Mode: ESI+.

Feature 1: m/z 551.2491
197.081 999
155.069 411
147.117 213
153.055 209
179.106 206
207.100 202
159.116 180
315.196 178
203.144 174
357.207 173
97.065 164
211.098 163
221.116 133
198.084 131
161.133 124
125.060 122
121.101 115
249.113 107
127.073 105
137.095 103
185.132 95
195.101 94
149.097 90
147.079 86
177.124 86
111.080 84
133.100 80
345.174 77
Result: Ion formula probably C28H39O11+. Elutes at 227 s.
Assigned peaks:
345.174 = C13H29O10+
221.116 = C13H17O3+
207.100 = C12H15O3+
195.101 = C11H15O3+
185.132 = C14H17+
179.106 = C11H15O2+
159.116 = C12H15+
155.069 = C8H11O3+
147.117 = C11H15+
147.079 = C10H11O+
137.095 = C9H13O+
133.100 = C10H13+
125.060 = C7H9O2+
121.101 = C9H13+
111.080 = C7H11O+
97.065 = C6H9O+

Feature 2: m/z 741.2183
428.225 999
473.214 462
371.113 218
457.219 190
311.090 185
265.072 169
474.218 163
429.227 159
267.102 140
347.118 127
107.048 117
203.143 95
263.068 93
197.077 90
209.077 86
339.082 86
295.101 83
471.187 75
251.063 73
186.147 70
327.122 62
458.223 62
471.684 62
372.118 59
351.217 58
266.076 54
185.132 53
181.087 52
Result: Ion formula C40H37O14+; adduct and structure open. A better scan would help confirm this. Elutes at 231 s.

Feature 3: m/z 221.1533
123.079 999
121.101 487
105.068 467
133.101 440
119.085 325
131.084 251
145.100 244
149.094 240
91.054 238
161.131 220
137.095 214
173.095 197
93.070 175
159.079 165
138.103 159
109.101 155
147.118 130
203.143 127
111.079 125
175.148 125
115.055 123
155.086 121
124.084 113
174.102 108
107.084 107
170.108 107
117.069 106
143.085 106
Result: Ion C14H21O2+, likely [M+H]+ of C14H20O2; structure open. Elutes at 234 s.
Assigned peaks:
203.143 = C14H19O+ (H2O lost)
175.148 = C13H19+ (CH2O2 lost)
173.095 = C12H13O+ (C2H8O lost)
170.108 = C13H14+•
161.131 = C12H17+ (C2H4O2 lost)
159.079 = C11H11O+ (C3H10O lost)
155.086 = C12H11+ (C2H10O2 lost)
143.085 = C11H11+ (C3H10O2 lost)
137.095 = C9H13O+ (C5H8O lost)
133.101 = C10H13+ (C4H8O2 lost)
131.084 = C10H11+ (C4H10O2 lost)
121.101 = C9H13+
119.085 = C9H11+
117.069 = C9H9+
115.055 = C9H7+
111.079 = C7H11O+
109.101 = C8H13+
93.070 = C7H9+
91.054 = C7H7+

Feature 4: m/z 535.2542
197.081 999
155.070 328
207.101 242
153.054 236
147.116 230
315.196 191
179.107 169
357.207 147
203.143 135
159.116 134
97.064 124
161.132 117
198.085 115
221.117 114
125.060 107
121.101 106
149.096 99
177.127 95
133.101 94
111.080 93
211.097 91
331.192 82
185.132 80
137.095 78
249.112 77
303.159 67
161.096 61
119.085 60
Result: Fragments with one fitting formula: 161.132 C12H17+, 159.116 C12H15+, 155.070 C8H11O3+, 153.054 C8H9O3+, 149.096 C10H13O+, 147.116 C11H15+, 137.095 C9H13O+, 133.101 C10H13+, 125.060 C7H9O2+, 121.101 C9H13+, 119.085 C9H11+, 111.080 C7H11O+, 97.064 C6H9O+. No formula scored well. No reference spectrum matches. Elutes at 237 s.

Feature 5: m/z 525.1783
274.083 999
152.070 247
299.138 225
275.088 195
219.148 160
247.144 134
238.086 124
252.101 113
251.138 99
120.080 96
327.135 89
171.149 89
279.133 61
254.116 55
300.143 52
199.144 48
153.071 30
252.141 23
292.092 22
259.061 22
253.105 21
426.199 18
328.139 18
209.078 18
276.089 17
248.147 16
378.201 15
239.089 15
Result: Ion C32H26N2NaO4+, likely [2M+Na]+ of C16H13NO2; structure open. Another ion of the same compound would help confirm this. Elutes at 241 s.
Assigned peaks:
327.135 = C21H20NaO2+
299.138 = C17H19N2O3+
274.083 = C16H13NNaO2+
254.116 = C16H16NO2+
252.101 = C16H14NO2+
238.086 = C15H12NO2+
152.070 = C8H10NO2+
120.080 = C8H10N+

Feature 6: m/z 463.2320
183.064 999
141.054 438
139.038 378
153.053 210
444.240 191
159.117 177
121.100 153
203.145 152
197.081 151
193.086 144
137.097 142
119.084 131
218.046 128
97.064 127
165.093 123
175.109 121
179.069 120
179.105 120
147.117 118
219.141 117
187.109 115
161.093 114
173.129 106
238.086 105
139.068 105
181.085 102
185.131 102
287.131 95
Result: Ion C25H35O8+, likely [M+H]+ of C25H34O8; structure open. Elutes at 243 s.
Assigned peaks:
193.086 = C11H13O3+
183.064 = C9H11O4+
181.085 = C10H13O3+
179.105 = C11H15O2+
179.069 = C10H11O3+
159.117 = C12H15+
153.053 = C8H9O3+
147.117 = C11H15+
141.054 = C7H9O3+
139.038 = C7H7O3+
97.064 = C6H9O+

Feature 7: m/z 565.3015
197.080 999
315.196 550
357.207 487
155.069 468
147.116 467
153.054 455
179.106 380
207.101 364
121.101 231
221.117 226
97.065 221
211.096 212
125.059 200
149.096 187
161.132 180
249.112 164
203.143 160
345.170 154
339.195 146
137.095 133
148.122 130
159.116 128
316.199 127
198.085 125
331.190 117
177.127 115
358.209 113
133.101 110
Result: Fragments with one fitting formula: 161.132 C12H17+, 159.116 C12H15+, 155.069 C8H11O3+, 153.054 C8H9O3+, 149.096 C10H13O+, 147.116 C11H15+, 133.101 C10H13+, 125.059 C7H9O2+, 121.101 C9H13+, 97.065 C6H9O+. No formula scored well. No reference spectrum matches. Elutes at 246 s.

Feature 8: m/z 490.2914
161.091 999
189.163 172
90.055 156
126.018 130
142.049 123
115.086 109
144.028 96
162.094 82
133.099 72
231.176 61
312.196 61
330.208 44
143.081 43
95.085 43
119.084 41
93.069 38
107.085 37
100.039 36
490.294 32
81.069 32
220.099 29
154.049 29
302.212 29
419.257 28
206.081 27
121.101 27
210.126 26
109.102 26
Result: Fragments with one fitting formula: 161.091 C6H13N2O3+, 126.018 C5H4NO3+, 115.086 C5H11N2O+, 90.055 C3H8NO2+. No formula scored well. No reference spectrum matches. Elutes at 248 s.

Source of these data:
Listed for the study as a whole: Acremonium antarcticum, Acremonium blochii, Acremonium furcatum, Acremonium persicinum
Acquired on: impact HD
Study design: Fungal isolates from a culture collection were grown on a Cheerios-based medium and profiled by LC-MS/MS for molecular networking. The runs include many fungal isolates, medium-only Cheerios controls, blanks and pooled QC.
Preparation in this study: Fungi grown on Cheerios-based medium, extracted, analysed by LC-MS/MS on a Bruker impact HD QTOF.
Method: LC-MS/MS, Bruker impact HD
Medium: Cheerios-based medium
Project: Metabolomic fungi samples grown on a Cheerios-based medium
